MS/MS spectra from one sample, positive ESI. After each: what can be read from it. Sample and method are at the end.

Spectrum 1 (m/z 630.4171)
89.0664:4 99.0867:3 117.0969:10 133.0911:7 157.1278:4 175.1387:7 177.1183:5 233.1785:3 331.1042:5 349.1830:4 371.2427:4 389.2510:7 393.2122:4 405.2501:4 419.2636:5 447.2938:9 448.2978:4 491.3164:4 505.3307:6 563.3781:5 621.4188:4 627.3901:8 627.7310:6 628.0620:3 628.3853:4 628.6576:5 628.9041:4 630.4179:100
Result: Likely siloxane background ion. A better scan would help confirm this. (p = 0.93). Retention time: 9.0 min.

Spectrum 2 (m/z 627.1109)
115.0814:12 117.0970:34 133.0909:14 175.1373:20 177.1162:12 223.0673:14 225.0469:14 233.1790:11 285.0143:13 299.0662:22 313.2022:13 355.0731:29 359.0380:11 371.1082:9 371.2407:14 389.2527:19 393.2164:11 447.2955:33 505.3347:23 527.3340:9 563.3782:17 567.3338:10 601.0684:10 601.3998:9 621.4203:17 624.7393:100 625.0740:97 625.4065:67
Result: Likely siloxane background ion. A better scan would help confirm this. (p = 0.93). Retention time: 9.1 min.

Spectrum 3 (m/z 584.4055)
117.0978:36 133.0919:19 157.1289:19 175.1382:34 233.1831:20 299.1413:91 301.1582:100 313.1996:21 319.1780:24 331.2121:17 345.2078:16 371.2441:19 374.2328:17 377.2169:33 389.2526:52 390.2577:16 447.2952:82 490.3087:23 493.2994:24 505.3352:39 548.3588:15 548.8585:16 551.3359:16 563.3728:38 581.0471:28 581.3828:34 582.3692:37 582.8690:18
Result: Best ion formula, uncertain: C28H58NO11+. This spectrum alone may not be enough to confirm it. Some main peaks are unassigned, so the spectrum may be mixed. Retention time: 9.1 min.

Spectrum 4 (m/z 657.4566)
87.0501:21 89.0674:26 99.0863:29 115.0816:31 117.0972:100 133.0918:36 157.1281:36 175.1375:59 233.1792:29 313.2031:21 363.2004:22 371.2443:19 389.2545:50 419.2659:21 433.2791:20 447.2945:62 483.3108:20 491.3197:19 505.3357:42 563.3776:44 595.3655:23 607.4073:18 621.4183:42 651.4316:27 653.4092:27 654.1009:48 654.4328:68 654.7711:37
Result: Best ion formula, uncertain: C34H66NaO10+. This spectrum alone may not be enough to confirm it. Some main peaks are unassigned, so the spectrum may be mixed. Retention time: 9.6 min.

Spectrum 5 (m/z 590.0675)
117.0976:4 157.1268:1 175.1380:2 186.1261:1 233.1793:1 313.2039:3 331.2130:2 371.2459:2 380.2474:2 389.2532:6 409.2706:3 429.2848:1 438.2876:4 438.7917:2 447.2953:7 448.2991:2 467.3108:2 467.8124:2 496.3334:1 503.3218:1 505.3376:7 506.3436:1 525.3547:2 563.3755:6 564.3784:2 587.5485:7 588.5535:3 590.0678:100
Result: Likely inorganic or metal-containing ion. A better scan would help confirm this. (p = 0.78). Retention time: 10.1 min.

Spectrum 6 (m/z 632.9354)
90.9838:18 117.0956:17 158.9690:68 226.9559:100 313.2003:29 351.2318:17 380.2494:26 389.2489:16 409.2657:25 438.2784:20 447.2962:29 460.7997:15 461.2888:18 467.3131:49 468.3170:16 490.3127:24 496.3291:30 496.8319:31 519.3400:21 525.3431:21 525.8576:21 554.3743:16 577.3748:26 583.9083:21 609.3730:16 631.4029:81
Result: Likely inorganic or metal-containing ion. A better scan would help confirm this. (p = 0.56). Retention time: 12.0 min.

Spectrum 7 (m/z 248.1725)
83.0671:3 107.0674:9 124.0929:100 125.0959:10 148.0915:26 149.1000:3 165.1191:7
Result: Best ion formula, uncertain: C12H19N6+. What was isolated is the M+1 isotope of that ion. Retention time: 12.3 min.

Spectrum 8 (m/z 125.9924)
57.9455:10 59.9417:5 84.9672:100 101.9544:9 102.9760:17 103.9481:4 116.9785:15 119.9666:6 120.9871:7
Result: Likely inorganic or metal-containing ion. (p = 0.80). Retention time: 12.4 min.

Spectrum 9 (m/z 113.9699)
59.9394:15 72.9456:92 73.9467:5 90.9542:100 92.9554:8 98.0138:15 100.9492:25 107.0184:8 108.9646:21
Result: Likely inorganic or metal-containing ion. (p = 0.80). Retention time: 12.4 min.

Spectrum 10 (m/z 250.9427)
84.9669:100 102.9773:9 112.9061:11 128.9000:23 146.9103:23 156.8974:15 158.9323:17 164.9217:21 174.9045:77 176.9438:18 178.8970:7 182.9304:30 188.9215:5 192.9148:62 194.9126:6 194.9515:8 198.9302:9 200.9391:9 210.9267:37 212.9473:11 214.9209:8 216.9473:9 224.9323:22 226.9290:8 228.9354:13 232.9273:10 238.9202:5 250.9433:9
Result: Likely inorganic or metal-containing ion. (p = 0.80). Retention time: 12.4 min.

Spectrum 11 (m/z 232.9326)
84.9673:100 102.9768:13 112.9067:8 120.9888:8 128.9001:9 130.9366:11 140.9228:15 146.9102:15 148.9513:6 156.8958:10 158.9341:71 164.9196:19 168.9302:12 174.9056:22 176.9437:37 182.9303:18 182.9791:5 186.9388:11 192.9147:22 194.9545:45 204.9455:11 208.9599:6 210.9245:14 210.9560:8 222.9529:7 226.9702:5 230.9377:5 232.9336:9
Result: Likely inorganic or metal-containing ion. (p = 0.80). Retention time: 12.5 min.

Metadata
Organism: Mus musculus
MS platform: impact
Study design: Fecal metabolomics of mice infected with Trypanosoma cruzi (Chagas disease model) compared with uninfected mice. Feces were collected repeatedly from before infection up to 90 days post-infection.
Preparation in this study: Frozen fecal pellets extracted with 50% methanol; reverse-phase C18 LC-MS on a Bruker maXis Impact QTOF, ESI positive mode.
Health: Chagas disease (infected)
Material: feces
Time: day 35 post-infection
Method: LC-MS C18 positive ESI, maXis Impact
Latitude and longitude as deposited: 32.84 N, 117.26 W
Extract: 50% methanol
Infection phase: post
Treatment: Trypanosoma cruzi infection (CL+Luc)
